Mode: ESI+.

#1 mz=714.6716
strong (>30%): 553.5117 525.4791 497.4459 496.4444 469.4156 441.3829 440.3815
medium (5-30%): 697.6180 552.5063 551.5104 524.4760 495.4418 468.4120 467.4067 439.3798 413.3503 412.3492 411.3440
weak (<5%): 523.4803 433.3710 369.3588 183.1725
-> Ion formula probably C45H89NNaO3+. This ion alone may not settle the call. RT = 9.4 min

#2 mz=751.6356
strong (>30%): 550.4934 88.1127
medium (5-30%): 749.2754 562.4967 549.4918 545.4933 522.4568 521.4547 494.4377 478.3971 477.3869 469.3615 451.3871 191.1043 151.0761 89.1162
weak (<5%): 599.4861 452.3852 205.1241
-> Ion formula probably C53H83O2+. This ion alone may not settle the call. RT = 9.4 min

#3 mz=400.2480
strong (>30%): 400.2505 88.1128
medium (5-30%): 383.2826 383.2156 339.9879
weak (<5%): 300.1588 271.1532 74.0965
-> Low-mass fragments fit 88.1128 C5H14N+. Tentative formulas, best first: C24H34NO4+ (56% of fragment height); C17H39NO7P+ (64% of fragment height). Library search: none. RT = 9.5 min

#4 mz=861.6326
strong (>30%): 861.6329 [C53H90KO6+ precursor]
medium (5-30%): 602.5233 [C41H71K+•] 601.5212 [C39H69O4+] 88.1127
weak (<5%): 795.6408 779.6064 760.5931 576.5054 574.4900 [C39H67K+•] 573.4846 562.4500 548.4661 89.1174
-> Ion formula probably C53H90KO6+. RT = 9.5 min

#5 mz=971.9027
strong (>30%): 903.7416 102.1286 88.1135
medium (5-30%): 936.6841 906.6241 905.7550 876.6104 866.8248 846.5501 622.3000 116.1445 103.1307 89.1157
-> Low-mass fragments fit 116.1445 C7H18N+, 102.1286 C6H16N+. No formula scored well. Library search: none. RT = 10.2 min

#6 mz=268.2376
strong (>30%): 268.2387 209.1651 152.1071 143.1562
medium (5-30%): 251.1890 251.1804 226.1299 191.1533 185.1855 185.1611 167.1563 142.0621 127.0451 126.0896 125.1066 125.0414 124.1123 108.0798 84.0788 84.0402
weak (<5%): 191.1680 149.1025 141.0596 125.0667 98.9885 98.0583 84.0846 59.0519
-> Neutral losses: C3H9N to 209.1651. Low-mass fragments fit 124.1123 C8H14N+. No formula scored well. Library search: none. RT = 10.3 min

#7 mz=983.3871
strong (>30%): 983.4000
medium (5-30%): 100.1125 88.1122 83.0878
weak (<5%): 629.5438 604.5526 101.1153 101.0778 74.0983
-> Low-mass fragments fit 100.1125 C6H14N+, 88.1122 C5H14N+. No formula scored well. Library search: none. RT = 10.4 min

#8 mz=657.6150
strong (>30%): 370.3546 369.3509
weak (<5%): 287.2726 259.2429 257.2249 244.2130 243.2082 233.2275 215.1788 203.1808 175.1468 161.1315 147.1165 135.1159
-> Tentative formulas, best first: C39H81N2O5+ (56% of fragment height). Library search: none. RT = 11.1 min

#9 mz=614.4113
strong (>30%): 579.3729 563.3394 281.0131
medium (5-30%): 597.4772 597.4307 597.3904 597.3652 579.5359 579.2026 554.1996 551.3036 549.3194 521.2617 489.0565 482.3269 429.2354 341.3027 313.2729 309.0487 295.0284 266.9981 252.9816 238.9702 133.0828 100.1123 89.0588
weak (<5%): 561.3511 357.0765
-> Neutral losses: H2O + NH3 to 579.3729. Low-mass fragments fit 100.1123 C6H14N+, 89.0588 C4H9O2+. No formula scored well. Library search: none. RT = 11.5 min

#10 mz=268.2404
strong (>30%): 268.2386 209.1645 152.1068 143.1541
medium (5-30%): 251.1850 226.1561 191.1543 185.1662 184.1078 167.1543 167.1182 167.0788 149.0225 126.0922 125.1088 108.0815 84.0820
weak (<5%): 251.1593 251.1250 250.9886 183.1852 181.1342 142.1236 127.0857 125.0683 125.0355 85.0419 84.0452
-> Low-mass fragments fit 126.0922 C7H12NO+, 108.0815 C7H10N+. No formula scored well. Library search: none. RT = 11.6 min

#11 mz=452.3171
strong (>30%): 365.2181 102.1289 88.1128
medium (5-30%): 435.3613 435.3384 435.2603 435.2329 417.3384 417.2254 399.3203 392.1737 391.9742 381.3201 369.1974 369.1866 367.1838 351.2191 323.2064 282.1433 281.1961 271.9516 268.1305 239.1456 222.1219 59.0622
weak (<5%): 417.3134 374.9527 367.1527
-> Low-mass fragments fit 102.1289 C6H16N+, 88.1128 C5H14N+. No formula scored well. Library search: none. RT = 13.0 min

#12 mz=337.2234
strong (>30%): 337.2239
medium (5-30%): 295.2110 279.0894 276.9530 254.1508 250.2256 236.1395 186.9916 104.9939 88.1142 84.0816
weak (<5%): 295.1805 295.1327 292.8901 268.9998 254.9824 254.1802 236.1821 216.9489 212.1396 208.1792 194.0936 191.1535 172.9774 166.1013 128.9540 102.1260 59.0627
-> Low-mass fragments fit 84.0816 C5H10N+. No formula scored well. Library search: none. RT = 13.3 min

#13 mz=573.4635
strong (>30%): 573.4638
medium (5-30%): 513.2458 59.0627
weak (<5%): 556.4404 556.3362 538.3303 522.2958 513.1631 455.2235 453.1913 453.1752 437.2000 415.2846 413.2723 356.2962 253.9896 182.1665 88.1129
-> Neutral losses: NH3 to 556.4404. Low-mass fragments fit 88.1129 C5H14N+. No formula scored well. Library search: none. RT = 13.8 min

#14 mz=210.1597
strong (>30%): 210.1604 [C11H20N3O+ precursor] 168.1136 [C8H14N3O+ (loss of C3H6)] 126.0662 [C5H8N3O+ (loss of C6H12)]
medium (5-30%): 193.1412 151.1242 [C9H15N2+ (loss of C2H5NO)] 150.0256 109.0390 [C5H5N2O+]
weak (<5%): 175.0934 168.1515 168.0785 151.0864 [C8H11N2O+ (loss of C3H9N)] 150.1014 149.0210 140.1201 132.0434 127.9561 126.0959 109.0749 108.0547 103.1322 103.0395 98.0765 85.0435 85.0388 84.0813 [C5H10N+] 80.9478 59.0524
-> Ion formula probably C11H20N3O+. The call may need more than this one scan. RT = 13.9 min

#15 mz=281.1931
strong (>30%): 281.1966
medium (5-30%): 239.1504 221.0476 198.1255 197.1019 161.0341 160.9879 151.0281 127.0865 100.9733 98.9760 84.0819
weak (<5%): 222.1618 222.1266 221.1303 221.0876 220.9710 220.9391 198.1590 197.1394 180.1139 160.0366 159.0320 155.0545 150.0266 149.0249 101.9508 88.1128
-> No formula scored well. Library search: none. RT = 15.8 min

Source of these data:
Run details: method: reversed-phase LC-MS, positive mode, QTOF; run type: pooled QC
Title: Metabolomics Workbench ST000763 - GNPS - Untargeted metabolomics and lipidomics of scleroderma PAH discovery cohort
